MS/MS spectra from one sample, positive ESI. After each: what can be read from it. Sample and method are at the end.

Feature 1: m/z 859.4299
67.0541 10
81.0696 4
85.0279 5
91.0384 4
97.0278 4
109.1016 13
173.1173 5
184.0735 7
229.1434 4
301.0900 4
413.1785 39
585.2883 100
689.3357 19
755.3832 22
Low-mass fragments fit 109.1016 C8H13+, 67.0541 C5H7+. CE 27.5.

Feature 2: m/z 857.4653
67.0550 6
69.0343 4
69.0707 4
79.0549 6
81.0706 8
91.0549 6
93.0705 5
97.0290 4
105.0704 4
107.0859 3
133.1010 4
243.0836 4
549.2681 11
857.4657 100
Low-mass fragments fit 133.1010 C10H13+, 107.0859 C8H11+, 105.0704 C8H9+, 97.0290 C5H5O2+, 93.0705 C7H9+, 91.0549 C7H7+. CE 27.5.

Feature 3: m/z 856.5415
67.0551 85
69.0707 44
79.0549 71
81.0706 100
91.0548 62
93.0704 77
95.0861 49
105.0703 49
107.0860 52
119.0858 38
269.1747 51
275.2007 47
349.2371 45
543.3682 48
Low-mass fragments fit 119.0858 C9H11+, 107.0860 C8H11+, 105.0703 C8H9+, 95.0861 C7H11+, 93.0704 C7H9+, 91.0548 C7H7+, 81.0706 C6H9+. CE 27.5.

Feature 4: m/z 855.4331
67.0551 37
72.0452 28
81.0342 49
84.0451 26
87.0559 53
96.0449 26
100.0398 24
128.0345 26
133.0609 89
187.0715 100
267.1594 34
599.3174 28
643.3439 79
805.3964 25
Low-mass fragments fit 128.0345 C5H6NO3+, 100.0398 C4H6NO2+, 96.0449 C5H6NO+, 87.0559 C3H7N2O+. CE 27.5.

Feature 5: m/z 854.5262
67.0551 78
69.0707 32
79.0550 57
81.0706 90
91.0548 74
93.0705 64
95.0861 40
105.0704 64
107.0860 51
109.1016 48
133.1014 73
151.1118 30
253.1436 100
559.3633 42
Low-mass fragments fit 151.1118 C10H15O+, 133.1014 C10H13+, 109.1016 C8H13+, 107.0860 C8H11+, 105.0704 C8H9+, 95.0861 C7H11+, 93.0705 C7H9+, 91.0548 C7H7+. CE 27.5.

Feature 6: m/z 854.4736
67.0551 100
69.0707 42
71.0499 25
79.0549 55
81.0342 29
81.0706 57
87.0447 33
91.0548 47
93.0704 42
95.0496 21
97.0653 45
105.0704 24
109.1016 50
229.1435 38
Low-mass fragments fit 109.1016 C8H13+, 105.0704 C8H9+, 97.0653 C6H9O+, 95.0496 C6H7O+, 93.0704 C7H9+, 91.0548 C7H7+, 87.0447 C4H7O2+, 81.0706 C6H9+. CE 27.5.

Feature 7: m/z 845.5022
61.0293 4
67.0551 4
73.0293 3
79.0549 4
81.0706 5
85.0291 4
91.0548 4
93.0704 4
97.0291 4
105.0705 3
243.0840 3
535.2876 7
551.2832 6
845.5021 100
Low-mass fragments fit 105.0705 C8H9+, 97.0291 C5H5O2+, 93.0704 C7H9+, 91.0548 C7H7+, 85.0291 C4H5O2+. CE 27.5.

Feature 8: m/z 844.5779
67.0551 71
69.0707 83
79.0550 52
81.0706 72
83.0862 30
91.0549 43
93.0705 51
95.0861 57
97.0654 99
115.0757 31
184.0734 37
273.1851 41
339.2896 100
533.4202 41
Low-mass fragments fit 115.0757 C6H11O2+, 97.0654 C6H9O+, 95.0861 C7H11+, 93.0705 C7H9+, 91.0549 C7H7+, 83.0862 C6H11+. CE 27.5.

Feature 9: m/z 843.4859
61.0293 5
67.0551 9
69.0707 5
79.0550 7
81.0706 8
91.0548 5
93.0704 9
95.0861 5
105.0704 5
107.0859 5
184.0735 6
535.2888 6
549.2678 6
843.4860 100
Low-mass fragments fit 107.0859 C8H11+, 105.0704 C8H9+, 95.0861 C7H11+, 93.0704 C7H9+, 91.0548 C7H7+, 81.0706 C6H9+. CE 27.5.

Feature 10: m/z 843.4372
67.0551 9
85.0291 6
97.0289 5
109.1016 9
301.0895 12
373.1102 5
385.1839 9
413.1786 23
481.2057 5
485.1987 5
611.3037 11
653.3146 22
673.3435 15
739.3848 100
Low-mass fragments fit 109.1016 C8H13+, 97.0289 C5H5O2+, 85.0291 C4H5O2+. CE 27.5.

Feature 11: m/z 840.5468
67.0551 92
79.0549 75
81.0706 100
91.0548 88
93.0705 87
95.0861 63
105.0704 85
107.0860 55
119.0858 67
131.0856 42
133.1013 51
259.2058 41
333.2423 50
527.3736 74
Low-mass fragments fit 133.1013 C10H13+, 131.0856 C10H11+, 119.0858 C9H11+, 107.0860 C8H11+, 105.0704 C8H9+, 95.0861 C7H11+, 93.0705 C7H9+, 91.0548 C7H7+, 81.0706 C6H9+. CE 27.5.

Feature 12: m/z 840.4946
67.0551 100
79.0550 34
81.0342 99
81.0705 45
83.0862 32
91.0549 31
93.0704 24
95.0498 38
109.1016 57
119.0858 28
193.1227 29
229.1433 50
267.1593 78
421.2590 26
Low-mass fragments fit 119.0858 C9H11+, 109.1016 C8H13+, 95.0498 C6H7O+, 93.0704 C7H9+, 91.0549 C7H7+, 83.0862 C6H11+, 81.0705 C6H9+, 81.0342 C5H5O+. CE 27.5.

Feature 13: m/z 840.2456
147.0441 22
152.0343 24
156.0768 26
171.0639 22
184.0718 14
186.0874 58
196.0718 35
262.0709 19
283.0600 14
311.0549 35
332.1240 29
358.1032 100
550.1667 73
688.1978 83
Low-mass fragments fit 156.0768 C6H10N3O2+. CE 27.5.

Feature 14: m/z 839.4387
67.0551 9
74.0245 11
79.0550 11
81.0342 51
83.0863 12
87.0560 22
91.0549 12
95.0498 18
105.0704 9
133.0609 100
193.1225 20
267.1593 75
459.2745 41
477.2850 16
Low-mass fragments fit 105.0704 C8H9+, 95.0498 C6H7O+, 91.0549 C7H7+, 87.0560 C3H7N2O+. CE 27.5.

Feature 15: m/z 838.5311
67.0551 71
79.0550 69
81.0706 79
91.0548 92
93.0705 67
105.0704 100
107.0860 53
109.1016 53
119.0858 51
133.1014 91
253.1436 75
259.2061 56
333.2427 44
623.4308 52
Ion formula probably C45H76NO13+. CE 27.5.
Assigned peaks: m/z 67.0551 C5H7+; m/z 79.0550 C6H7+; m/z 81.0706 C6H9+; m/z 91.0548 C7H7+; m/z 93.0705 C7H9+; m/z 105.0704 C8H9+; m/z 107.0860 C8H11+; m/z 109.1016 C8H13+; m/z 119.0858 C9H11+; m/z 133.1014 C10H13+; m/z 253.1436 C14H21O4+; m/z 259.2061 C18H27O+; m/z 333.2427 C21H33O3+

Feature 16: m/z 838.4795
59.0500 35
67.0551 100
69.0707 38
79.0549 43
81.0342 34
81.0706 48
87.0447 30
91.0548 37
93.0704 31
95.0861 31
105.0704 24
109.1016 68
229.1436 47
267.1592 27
Low-mass fragments fit 109.1016 C8H13+, 105.0704 C8H9+, 95.0861 C7H11+, 93.0704 C7H9+, 91.0548 C7H7+, 87.0447 C4H7O2+. CE 27.5.

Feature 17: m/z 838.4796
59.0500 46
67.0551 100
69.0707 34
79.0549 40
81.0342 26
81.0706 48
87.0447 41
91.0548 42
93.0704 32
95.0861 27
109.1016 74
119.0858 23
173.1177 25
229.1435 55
Low-mass fragments fit 173.1177 C9H17O3+, 119.0858 C9H11+, 109.1016 C8H13+, 95.0861 C7H11+, 93.0704 C7H9+, 91.0548 C7H7+, 87.0447 C4H7O2+, 81.0342 C5H5O+. CE 27.5.

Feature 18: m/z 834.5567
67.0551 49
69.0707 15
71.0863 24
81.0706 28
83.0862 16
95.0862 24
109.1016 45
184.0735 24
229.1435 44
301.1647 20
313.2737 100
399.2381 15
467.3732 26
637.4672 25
Low-mass fragments fit 109.1016 C8H13+, 95.0862 C7H11+, 83.0862 C6H11+. CE 27.5.

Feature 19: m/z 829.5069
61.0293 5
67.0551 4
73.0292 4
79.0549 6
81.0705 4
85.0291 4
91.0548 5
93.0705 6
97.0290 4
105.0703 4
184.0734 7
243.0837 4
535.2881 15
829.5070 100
Low-mass fragments fit 105.0703 C8H9+, 97.0290 C5H5O2+, 93.0705 C7H9+, 91.0548 C7H7+, 85.0291 C4H5O2+, 81.0705 C6H9+. CE 27.5.

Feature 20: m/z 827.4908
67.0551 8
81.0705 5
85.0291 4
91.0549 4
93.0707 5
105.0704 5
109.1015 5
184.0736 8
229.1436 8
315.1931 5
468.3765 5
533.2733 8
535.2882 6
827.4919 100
Low-mass fragments fit 109.1015 C8H13+, 105.0704 C8H9+, 91.0549 C7H7+, 81.0705 C6H9+. CE 27.5.

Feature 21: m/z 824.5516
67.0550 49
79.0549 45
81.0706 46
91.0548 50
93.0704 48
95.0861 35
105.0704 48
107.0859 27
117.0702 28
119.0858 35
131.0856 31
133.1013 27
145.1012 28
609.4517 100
Ion formula probably C45H78NO12+. CE 27.5.
Assigned peaks: m/z 67.0550 C5H7+; m/z 79.0549 C6H7+; m/z 81.0706 C6H9+; m/z 91.0548 C7H7+; m/z 93.0704 C7H9+; m/z 95.0861 C7H11+; m/z 105.0704 C8H9+; m/z 107.0859 C8H11+; m/z 117.0702 C9H9+; m/z 119.0858 C9H11+; m/z 131.0856 C10H11+; m/z 133.1013 C10H13+; m/z 145.1012 C11H13+

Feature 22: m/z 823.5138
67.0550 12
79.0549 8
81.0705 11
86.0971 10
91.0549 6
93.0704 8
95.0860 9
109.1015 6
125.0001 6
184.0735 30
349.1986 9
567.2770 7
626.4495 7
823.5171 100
Low-mass fragments fit 109.1015 C8H13+, 95.0860 C7H11+, 93.0704 C7H9+, 91.0549 C7H7+, 86.0971 C5H12N+, 81.0705 C6H9+, 79.0549 C6H7+. CE 27.5.

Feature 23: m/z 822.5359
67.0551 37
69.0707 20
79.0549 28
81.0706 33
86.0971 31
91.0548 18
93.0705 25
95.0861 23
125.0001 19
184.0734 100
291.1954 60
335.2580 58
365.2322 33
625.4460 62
Low-mass fragments fit 95.0861 C7H11+, 93.0705 C7H9+, 91.0548 C7H7+, 86.0971 C5H12N+, 81.0706 C6H9+, 79.0549 C6H7+. CE 27.5.

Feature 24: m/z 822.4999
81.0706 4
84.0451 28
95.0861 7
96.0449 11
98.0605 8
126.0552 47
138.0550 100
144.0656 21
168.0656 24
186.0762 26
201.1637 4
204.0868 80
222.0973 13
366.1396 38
[M+H]+ of C44H71NO13; a weak lead is CC(=O)NC1C(OC2CCC3(C)C(CCC4(C)C3CC=C3C5CC(C)(C)CCC5(C(=O)O)CCC34C)C2(C)C)OC(COC2OC(CO)C(O)C(O)C2O)C(O)C1O or something close to it. CE 27.5.
Structure candidates for C44H71NO13 [M+H]+, most likely first: CC(=O)NC1C(OC2CCC3(C)C(CCC4(C)C3CC=C3C5CC(C)(C)CCC5(C(=O)O)CCC34C)C2(C)C)OC(COC2OC(CO)C(O)C(O)C2O)C(O)C1O (0.18); CC(=O)NC1C(OC2C(O)C(CO)OC(OC3CCC4(C)C(CCC5(C)C4CC=C4C6CC(C)(C)CCC6(C(=O)O)CCC45C)C3(C)C)C2O)OC(CO)C(O)C1O (in silico) (0.05); lotoidoside E, CC(=O)NC1C(OC2CCC3(C)C(CCC4(C)C3CC=C3C5CC(C)(C)CCC5(C(=O)O)CCC34C)C2(C)C)OC(CO)C(O)C1OC1OC(CO)C(O)C(O)C1O (0.04); not listed (0.73)
Assigned peaks: m/z 81.0706 C6H9+; m/z 84.0451 C4H6NO+; m/z 95.0861 C7H11+; m/z 96.0449 C5H6NO+; m/z 98.0605 C5H8NO+; m/z 126.0552 C6H8NO2+; m/z 138.0550 C7H8NO2+; m/z 144.0656 C6H10NO3+; m/z 168.0656 C8H10NO3+; m/z 186.0762 C8H12NO4+; m/z 201.1637 C15H21+; m/z 204.0868 C8H14NO5+; m/z 222.0973 C8H16NO6+; m/z 366.1396 C14H24NO10+

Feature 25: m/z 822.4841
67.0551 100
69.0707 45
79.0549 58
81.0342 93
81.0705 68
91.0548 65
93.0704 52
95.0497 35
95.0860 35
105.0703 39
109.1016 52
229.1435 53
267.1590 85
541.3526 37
Low-mass fragments fit 109.1016 C8H13+, 105.0703 C8H9+, 95.0860 C7H11+, 95.0497 C6H7O+, 93.0704 C7H9+, 91.0548 C7H7+, 81.0705 C6H9+, 81.0342 C5H5O+. CE 27.5.

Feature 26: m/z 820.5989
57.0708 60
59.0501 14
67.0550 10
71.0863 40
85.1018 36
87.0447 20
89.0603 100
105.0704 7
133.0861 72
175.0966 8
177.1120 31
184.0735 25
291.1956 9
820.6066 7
Ion C40H86NO15+, likely [M+NH4]+ of C40H82O15; structure open. CE 27.5.
Structure candidates for C40H82O15 [M+NH4]+, most likely first: CCCCCCCCCCCCOCCOCCOCCOCCOCCOCCOCCOCCOCCOCCOCCOCCOCCOCCO (0.30); not listed (0.70)
Assigned peaks: m/z 57.0708 C4H9+; m/z 59.0501 C3H7O+; m/z 67.0550 C5H7+; m/z 71.0863 C5H11+; m/z 85.1018 C6H13+; m/z 87.0447 C4H7O2+; m/z 89.0603 C4H9O2+; m/z 105.0704 C8H9+; m/z 133.0861 C6H13O3+; m/z 175.0966 C8H15O4+; m/z 177.1120 C8H17O4+; m/z 184.0735 C9H12O4+•; m/z 291.1956 C18H27O3+; m/z 820.6066 C40H86NO15+ precursor

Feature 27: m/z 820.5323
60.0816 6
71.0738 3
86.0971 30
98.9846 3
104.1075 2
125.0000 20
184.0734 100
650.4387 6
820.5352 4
Ion formula probably C42H79NO12P+. CE 27.5.
Assigned peaks: m/z 60.0816 C3H10N+; m/z 86.0971 C5H12N+; m/z 125.0000 C2H6O4P+; m/z 184.0734 C5H15NO4P+; m/z 650.4387 C33H65NO9P+; m/z 820.5352 C42H79NO12P+ precursor

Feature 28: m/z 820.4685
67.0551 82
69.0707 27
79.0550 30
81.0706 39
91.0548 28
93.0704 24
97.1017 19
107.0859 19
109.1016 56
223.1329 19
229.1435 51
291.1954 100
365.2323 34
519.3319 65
Low-mass fragments fit 109.1016 C8H13+, 107.0859 C8H11+, 97.1017 C7H13+, 93.0704 C7H9+, 91.0548 C7H7+, 81.0706 C6H9+. CE 27.5.

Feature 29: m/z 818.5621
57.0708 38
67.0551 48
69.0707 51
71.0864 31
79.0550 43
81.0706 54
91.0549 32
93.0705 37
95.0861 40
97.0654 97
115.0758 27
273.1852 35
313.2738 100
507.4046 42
Low-mass fragments fit 115.0758 C6H11O2+, 97.0654 C6H9O+, 95.0861 C7H11+, 93.0705 C7H9+, 91.0549 C7H7+. CE 27.5.

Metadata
Organism listed for the study: Coffea arabica
MS platform: Q Exactive
Study: Reference metabolome of Coffea arabica, several tissues, redundant spectra removed
